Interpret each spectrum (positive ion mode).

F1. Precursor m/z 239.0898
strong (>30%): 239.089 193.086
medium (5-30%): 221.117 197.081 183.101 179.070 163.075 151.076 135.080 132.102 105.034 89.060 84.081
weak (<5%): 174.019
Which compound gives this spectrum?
Low-mass fragments fit 89.060 C4H9O2+, 84.081 C5H10N+. Commonly read as 89.060 (polyethylene glycol unit), 84.081 (lysine or pipecolate immonium), though other structures fit. It comes off at 2.0 min.

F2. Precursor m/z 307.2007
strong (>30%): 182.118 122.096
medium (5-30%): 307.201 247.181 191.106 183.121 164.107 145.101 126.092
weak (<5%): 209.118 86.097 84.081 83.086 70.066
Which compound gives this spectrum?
Ion formula probably C17H27N2O3+. It comes off at 1.8 min.
Peak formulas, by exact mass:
307.201 = precursor
247.181 = C15H23N2O+
191.106 = C12H15O2+
182.118 = C10H16NO2+
164.107 = C10H14NO+
145.101 = C11H13+
126.092 = C7H12NO+
122.096 = C8H12N+
83.086 = C6H11+
70.066 = C4H8N+

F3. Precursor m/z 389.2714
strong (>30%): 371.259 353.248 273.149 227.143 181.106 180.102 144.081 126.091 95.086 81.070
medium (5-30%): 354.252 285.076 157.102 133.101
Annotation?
Precursor loses H2O to 371.259. Low-mass fragments fit 157.102 C12H13+, 144.081 C10H10N+, 95.086 C7H11+, 81.070 C6H9+. It comes off at 2.7 min.

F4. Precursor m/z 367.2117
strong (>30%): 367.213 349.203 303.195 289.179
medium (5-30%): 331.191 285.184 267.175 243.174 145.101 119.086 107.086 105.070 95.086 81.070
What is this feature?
Ion C20H31O6+, likely [M+H]+ of C20H30O6; structure open. It comes off at 2.7 min.
Peak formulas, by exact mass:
367.213 = precursor
349.203 = C20H29O5+
331.191 = C20H27O4+
303.195 = C19H27O3+
289.179 = C18H25O3+
285.184 = C19H25O2+
267.175 = C19H23O+
243.174 = C17H23O+
145.101 = C11H13+
119.086 = C9H11+
107.086 = C8H11+
105.070 = C8H9+
95.086 = C7H11+
81.070 = C6H9+

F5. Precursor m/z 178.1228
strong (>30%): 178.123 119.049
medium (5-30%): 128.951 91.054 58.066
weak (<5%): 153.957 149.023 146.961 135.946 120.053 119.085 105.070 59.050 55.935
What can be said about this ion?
Tentatively trimethyl(phenacyl)azanium, C[N+](C)(C)CC(=O)c1ccccc1 (C11H16NO, [M]+). It comes off at 1.8 min.
Candidates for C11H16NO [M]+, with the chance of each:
0.62 trimethyl(phenacyl)azanium, C[N+](C)(C)CC(=O)c1ccccc1
0.38 not listed
Peak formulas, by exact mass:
178.123 = precursor
119.085 = C9H11+
119.049 = C8H7O+
105.070 = C8H9+
91.054 = C7H7+
59.050 = C3H7O+
58.066 = C3H8N+

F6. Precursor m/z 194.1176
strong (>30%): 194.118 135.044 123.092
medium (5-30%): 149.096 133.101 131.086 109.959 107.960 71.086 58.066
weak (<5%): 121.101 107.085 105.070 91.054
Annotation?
Ion C11H16NO2+, likely [M+H]+ of C11H15NO2; structure open. It comes off at 2.1 min.
Candidates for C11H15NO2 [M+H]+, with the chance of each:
0.14 1,3-Benzodioxolylbutanamine, CCC(N)Cc1ccc2c(c1)OCO2
0.04 CCC(N)Cc1ccc2cc1OCO2
0.82 not listed
Peak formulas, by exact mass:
194.118 = precursor
149.096 = C10H13O+
135.044 = C8H7O2+
131.086 = C10H11+
107.085 = C8H11+
105.070 = C8H9+
91.054 = C7H7+
71.086 = C5H11+
58.066 = C3H8N+

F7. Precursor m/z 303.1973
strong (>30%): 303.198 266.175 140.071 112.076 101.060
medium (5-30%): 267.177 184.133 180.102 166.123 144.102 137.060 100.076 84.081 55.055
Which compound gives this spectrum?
Low-mass fragments fit 84.081 C5H10N+, 55.055 C4H7+. Commonly read as 84.081 (lysine or pipecolate immonium), though other structures fit. It comes off at 2.2 min.

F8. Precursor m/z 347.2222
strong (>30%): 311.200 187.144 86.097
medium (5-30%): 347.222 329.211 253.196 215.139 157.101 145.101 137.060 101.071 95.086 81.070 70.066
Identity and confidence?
Precursor loses H2O to 329.211, 2 H2O to 311.200. Low-mass fragments fit 157.101 C12H13+, 145.101 C11H13+, 101.071 C4H9N2O+, 95.086 C7H11+, 86.097 C5H12N+, 81.070 C6H9+, 70.066 C4H8N+. Commonly read as 86.097 (leucine or isoleucine immonium), 70.066 (proline immonium), though other structures fit. It comes off at 2.2 min.

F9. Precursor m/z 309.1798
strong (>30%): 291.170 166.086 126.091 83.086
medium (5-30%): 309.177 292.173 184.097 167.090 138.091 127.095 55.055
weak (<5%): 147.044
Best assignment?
Ion formula probably C16H25N2O4+. This spectrum alone may not be enough to confirm it. It comes off at 2.8 min.
Peak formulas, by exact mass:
291.170 = C16H23N2O3+
184.097 = C9H14NO3+
166.086 = C9H12NO2+
138.091 = C8H12NO+
126.091 = C7H12NO+
83.086 = C6H11+
55.055 = C4H7+

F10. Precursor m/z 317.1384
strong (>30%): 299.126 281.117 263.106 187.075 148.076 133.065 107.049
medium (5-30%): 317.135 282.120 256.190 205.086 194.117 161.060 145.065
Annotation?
Ion C18H21O5+, likely [M+H]+ of C18H20O5; structure open. It comes off at 2.8 min.
Peak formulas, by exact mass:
317.135 = precursor
299.126 = C18H19O4+
281.117 = C18H17O3+
263.106 = C18H15O2+
205.086 = C12H13O3+
187.075 = C12H11O2+
161.060 = C10H9O2+
145.065 = C10H9O+
133.065 = C9H9O+
107.049 = C7H7O+

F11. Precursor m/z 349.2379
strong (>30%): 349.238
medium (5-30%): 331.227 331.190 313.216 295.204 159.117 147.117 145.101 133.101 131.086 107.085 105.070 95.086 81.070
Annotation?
[M+H]+ of C21H32O4; a weak lead is Alfadolone, CC12CC(=O)C3C(CCC4CC(O)CCC43C)C1CCC2C(=O)CO or something close to it. It comes off at 2.3 min.
Candidates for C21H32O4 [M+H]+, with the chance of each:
0.46 Alfadolone, CC12CC(=O)C3C(CCC4CC(O)CCC43C)C1CCC2C(=O)CO
0.20 CC(=O)C1(O)CCC2C3CCC4CC(O)CCC4(C)C3C(=O)CC21C
0.07 CC(=O)C1CCC2C3CCC4CC(O)C(O)CC4(C)C3C(=O)CC12C
0.27 not listed
Peak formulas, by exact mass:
349.238 = precursor
331.227 = C21H31O3+
313.216 = C21H29O2+
295.204 = C21H27O+
159.117 = C12H15+
147.117 = C11H15+
145.101 = C11H13+
131.086 = C10H11+
107.085 = C8H11+
105.070 = C8H9+
95.086 = C7H11+
81.070 = C6H9+

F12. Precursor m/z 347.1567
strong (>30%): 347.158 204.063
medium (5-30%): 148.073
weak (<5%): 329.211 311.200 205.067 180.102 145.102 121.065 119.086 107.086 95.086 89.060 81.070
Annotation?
Low-mass fragments fit 95.086 C7H11+, 89.060 C4H9O2+, 81.070 C6H9+. It comes off at 2.6 min.

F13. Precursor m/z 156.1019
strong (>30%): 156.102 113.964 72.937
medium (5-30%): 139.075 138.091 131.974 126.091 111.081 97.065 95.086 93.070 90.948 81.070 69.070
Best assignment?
Composition C8H14NO2+; not identified further. It comes off at 1.9 min.

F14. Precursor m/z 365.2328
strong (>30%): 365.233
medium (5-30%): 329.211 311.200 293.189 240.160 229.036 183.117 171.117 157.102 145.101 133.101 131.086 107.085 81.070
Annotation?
Precursor loses 2 H2O to 329.211, 3 H2O to 311.200. Low-mass fragments fit 171.117 C13H15+, 157.102 C12H13+, 145.101 C11H13+, 131.086 C10H11+, 107.085 C8H11+, 81.070 C6H9+. It comes off at 1.7 min.

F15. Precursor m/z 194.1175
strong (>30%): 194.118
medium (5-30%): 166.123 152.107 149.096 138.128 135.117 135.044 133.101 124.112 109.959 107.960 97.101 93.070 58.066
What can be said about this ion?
Ion C11H16NO2+, likely [M+H]+ of C11H15NO2; structure open. It comes off at 2.5 min.
Peak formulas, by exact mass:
194.118 = precursor
166.123 = C10H16NO+
152.107 = C9H14NO+
149.096 = C10H13O+
138.128 = C9H16N+
135.117 = C10H15+
135.044 = C8H7O2+
124.112 = C8H14N+
97.101 = C7H13+
93.070 = C7H9+
58.066 = C3H8N+

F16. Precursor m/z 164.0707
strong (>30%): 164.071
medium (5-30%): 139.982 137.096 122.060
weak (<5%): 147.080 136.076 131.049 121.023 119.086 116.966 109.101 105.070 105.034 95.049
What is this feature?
Ion C9H10NO2+, likely [M+H]+ of C9H9NO2; structure open. It comes off at 2.2 min.

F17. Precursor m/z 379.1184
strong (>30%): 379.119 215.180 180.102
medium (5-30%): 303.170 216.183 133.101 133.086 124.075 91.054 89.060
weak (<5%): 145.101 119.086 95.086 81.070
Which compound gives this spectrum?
Ion formula probably C17H24NaO6S+. This scan alone may not settle the call. It comes off at 2.7 min.

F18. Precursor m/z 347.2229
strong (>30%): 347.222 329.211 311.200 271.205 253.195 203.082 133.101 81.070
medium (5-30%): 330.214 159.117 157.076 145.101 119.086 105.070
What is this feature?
Precursor loses H2O to 329.211. Low-mass fragments fit 159.117 C12H15+, 157.076 C10H9N2+, 145.101 C11H13+, 119.086 C9H11+, 105.070 C8H9+, 81.070 C6H9+. It comes off at 1.8 min.

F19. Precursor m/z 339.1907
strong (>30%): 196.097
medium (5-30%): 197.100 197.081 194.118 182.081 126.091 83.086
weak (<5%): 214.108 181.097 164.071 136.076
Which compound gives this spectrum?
Ion formula probably C17H27N2O5+. This scan alone may not settle the call. It comes off at 2.3 min.
Peak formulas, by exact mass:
214.108 = C10H16NO4+
197.081 = C10H13O4+
196.097 = C10H14NO3+
194.118 = C11H16NO2+
182.081 = C9H12NO3+
181.097 = C9H13N2O2+
136.076 = C8H10NO+
126.091 = C7H12NO+
83.086 = C6H11+

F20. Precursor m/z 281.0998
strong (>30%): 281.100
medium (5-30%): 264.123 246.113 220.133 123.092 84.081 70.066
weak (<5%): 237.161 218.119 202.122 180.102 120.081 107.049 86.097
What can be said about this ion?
Ion formula probably C10H21N2O3S2+. This spectrum alone may not be enough to confirm it. It comes off at 2.1 min.
Candidates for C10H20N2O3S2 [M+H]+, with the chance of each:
0.40 H-met-met-oh, CSCCC(N)C(=O)NC(CCSC)C(=O)O
0.60 not listed
Peak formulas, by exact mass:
281.100 = precursor
180.102 = C10H14NO2+
123.092 = C7H11N2+
120.081 = C8H10N+
107.049 = C7H7O+
86.097 = C5H12N+
84.081 = C5H10N+
70.066 = C4H8N+

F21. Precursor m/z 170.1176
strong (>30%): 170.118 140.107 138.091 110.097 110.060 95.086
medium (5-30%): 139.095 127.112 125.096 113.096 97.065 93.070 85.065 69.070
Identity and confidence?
Ion C9H16NO2+, likely [M+H]+ of C9H15NO2; structure open. It comes off at 2.2 min.
Peak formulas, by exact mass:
170.118 = precursor
140.107 = C8H14NO+
138.091 = C8H12NO+
127.112 = C8H15O+
125.096 = C8H13O+
113.096 = C7H13O+
110.097 = C7H12N+
110.060 = C6H8NO+
97.065 = C6H9O+
95.086 = C7H11+
93.070 = C7H9+
85.065 = C5H9O+
69.070 = C5H9+

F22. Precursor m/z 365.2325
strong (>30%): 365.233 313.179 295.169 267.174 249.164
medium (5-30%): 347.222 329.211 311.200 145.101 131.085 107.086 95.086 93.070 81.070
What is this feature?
Ion C21H33O5+, likely [M+H]+ of C21H32O5; structure open. It comes off at 2.4 min.
Candidates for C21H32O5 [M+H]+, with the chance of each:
0.06 3a,11b,21-Trihydroxy-20-oxo-5b-pregnan-18-al, CC12CCC(O)CC1CCC1C2C(O)CC2(C=O)C(C(=O)CO)CCC12
0.06 Tetrahydrocortisone, CC12CCC(O)CC1CCC1C2C(=O)CC2(C)C1CCC2(O)C(=O)CO
0.88 not listed
Peak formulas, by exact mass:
365.233 = precursor
347.222 = C21H31O4+
329.211 = C21H29O3+
313.179 = C20H25O3+
311.200 = C21H27O2+
295.169 = C20H23O2+
267.174 = C19H23O+
249.164 = C19H21+
145.101 = C11H13+
131.085 = C10H11+
107.086 = C8H11+
95.086 = C7H11+
93.070 = C7H9+
81.070 = C6H9+

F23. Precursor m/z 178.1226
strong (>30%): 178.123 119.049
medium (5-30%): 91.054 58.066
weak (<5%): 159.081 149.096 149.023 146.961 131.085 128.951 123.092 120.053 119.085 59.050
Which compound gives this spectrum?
Tentatively trimethyl(phenacyl)azanium, C[N+](C)(C)CC(=O)c1ccccc1 (C11H16NO, [M]+). It comes off at 2.2 min.
Candidates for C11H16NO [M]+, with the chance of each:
0.59 trimethyl(phenacyl)azanium, C[N+](C)(C)CC(=O)c1ccccc1
0.41 not listed
Peak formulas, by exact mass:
178.123 = precursor
149.096 = C10H13O+
131.085 = C10H11+
119.085 = C9H11+
119.049 = C8H7O+
91.054 = C7H7+
59.050 = C3H7O+
58.066 = C3H8N+

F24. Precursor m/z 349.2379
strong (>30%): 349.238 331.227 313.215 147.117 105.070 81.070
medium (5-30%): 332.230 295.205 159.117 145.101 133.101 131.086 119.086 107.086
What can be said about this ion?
[M+H]+ of C21H32O4; a weak lead is Alfadolone, CC12CC(=O)C3C(CCC4CC(O)CCC43C)C1CCC2C(=O)CO or something close to it. It comes off at 2.5 min.
Candidates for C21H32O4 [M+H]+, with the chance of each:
0.46 Alfadolone, CC12CC(=O)C3C(CCC4CC(O)CCC43C)C1CCC2C(=O)CO
0.20 CC(=O)C1(O)CCC2C3CCC4CC(O)CCC4(C)C3C(=O)CC21C
0.07 CC(=O)C1CCC2C3CCC4CC(O)C(O)CC4(C)C3C(=O)CC12C
0.27 not listed
Peak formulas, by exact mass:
349.238 = precursor
331.227 = C21H31O3+
313.215 = C21H29O2+
295.205 = C21H27O+
159.117 = C12H15+
147.117 = C11H15+
145.101 = C11H13+
131.086 = C10H11+
119.086 = C9H11+
107.086 = C8H11+
105.070 = C8H9+
81.070 = C6H9+

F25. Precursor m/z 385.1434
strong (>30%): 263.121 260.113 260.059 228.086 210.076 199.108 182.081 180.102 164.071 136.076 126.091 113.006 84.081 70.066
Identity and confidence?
Ion formula probably C17H25N2O6S+. It comes off at 2.4 min.
Peak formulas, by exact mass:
263.121 = C14H19N2OS+
260.113 = C11H18NO6+
260.059 = C10H14NO5S+
228.086 = C10H14NO5+
210.076 = C10H12NO4+
199.108 = C9H15N2O3+
182.081 = C9H12NO3+
180.102 = C10H14NO2+
164.071 = C9H10NO2+
136.076 = C8H10NO+
126.091 = C7H12NO+
113.006 = C5H5OS+
84.081 = C5H10N+
70.066 = C4H8N+

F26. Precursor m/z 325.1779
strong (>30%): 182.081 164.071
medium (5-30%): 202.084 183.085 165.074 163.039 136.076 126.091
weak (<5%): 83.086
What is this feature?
Ion formula probably C19H26NaO3+. This ion alone may not settle the call. Some main peaks are unassigned, so the spectrum may be mixed. It comes off at 2.7 min.

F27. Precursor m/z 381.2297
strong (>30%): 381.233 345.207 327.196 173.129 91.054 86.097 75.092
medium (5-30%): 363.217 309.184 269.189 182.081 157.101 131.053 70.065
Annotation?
Low-mass fragments fit 157.101 C12H13+, 91.054 C7H7+, 86.097 C5H12N+, 75.092 C3H11N2+, 70.065 C4H8N+. Commonly read as 91.054 (benzyl or tropylium), 86.097 (leucine or isoleucine immonium), 70.065 (proline immonium), though other structures fit. It comes off at 1.9 min.

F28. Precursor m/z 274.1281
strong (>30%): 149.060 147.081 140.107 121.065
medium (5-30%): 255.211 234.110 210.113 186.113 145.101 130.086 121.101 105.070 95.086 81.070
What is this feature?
Ion formula probably C12H20NO6+. It comes off at 2.6 min.
Peak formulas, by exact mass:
210.113 = C11H16NO3+
186.113 = C9H16NO3+
149.060 = C9H9O2+
147.081 = C10H11O+
145.101 = C11H13+
140.107 = C8H14NO+
130.086 = C6H12NO2+
121.065 = C8H9O+
105.070 = C8H9+
95.086 = C7H11+
81.070 = C6H9+

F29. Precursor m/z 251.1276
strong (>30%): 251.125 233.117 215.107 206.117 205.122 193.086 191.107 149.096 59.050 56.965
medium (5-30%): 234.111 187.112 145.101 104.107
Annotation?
Precursor loses H2O to 233.117, 2 H2O to 215.107, CH2O2 to 205.122, C2H4O2 to 191.107. Low-mass fragments fit 145.101 C11H13+, 104.107 C5H14NO+, 59.050 C3H7O+. Commonly read as 104.107 (choline), though other structures fit. It comes off at 2.5 min.

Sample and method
Sample origin: Rattus norvegicus
Instrument: Q Exactive
Material: feces
Title: ONR RatStudy
